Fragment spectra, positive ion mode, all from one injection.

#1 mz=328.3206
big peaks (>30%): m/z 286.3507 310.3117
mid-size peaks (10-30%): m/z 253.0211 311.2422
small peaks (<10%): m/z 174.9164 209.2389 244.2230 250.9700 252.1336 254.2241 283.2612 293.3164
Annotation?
Ion formula C20H42NO2+; adduct and structure open. Elutes at 1594 s.

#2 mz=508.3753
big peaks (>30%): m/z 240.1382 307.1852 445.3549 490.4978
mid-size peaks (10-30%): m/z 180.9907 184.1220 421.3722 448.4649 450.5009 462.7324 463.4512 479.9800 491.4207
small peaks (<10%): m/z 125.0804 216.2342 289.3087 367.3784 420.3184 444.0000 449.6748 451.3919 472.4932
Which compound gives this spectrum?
Best ion formula, uncertain: C26H55NO6P+. A better scan would help confirm this. Elutes at 1590 s.

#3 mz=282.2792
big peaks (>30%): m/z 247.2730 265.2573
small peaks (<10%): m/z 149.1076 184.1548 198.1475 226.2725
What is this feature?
Best ion formula, uncertain: C18H36NO+. Much of the strong signal is not assigned to this ion. Elutes at 1598 s.

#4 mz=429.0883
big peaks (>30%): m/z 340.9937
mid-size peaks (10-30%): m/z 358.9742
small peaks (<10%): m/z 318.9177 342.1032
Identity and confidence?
Reads as siloxane background ion. A better scan would help confirm this. Estimated probability 0.93. Elutes at 1610 s.

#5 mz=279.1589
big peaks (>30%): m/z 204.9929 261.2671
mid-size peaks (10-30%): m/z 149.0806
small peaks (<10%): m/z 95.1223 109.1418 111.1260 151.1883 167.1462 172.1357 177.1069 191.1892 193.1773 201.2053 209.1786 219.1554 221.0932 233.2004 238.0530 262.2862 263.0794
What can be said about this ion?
Ion formula C16H23O4+; adduct and structure open. A better scan would help confirm this. Much of the strong signal is not assigned to this ion. Elutes at 1601 s.

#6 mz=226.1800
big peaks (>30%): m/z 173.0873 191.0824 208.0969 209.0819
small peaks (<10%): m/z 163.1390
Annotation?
Ion formula C13H24NO2+; adduct and structure open. A better scan would help confirm this. Much of the strong signal is not assigned to this ion. Elutes at 1584 s.

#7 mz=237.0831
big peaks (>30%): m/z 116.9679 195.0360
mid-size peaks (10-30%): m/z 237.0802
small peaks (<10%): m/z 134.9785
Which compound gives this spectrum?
Likely calcium adduct ion: CaC8H21O3S+. Estimated probability 0.93. Elutes at 1606 s.

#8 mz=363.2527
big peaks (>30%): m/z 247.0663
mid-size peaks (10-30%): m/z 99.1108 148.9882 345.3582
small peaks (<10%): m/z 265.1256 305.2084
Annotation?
Ion formula C22H35O4+; adduct and structure open. A better scan would help confirm this. Much of the strong signal is not assigned to this ion. Elutes at 1616 s.

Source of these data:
Species: Homo sapiens
Acquired on: LTQ Orbitrap Velos
Study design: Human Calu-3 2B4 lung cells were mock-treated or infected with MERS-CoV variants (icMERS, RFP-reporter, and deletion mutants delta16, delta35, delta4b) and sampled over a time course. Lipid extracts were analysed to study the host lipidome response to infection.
Sample: method: lipidomics, positive mode; material: Calu-3 2B4 cells; treatment: MERS-CoV delta4b mutant infection; time: 0 hours
Data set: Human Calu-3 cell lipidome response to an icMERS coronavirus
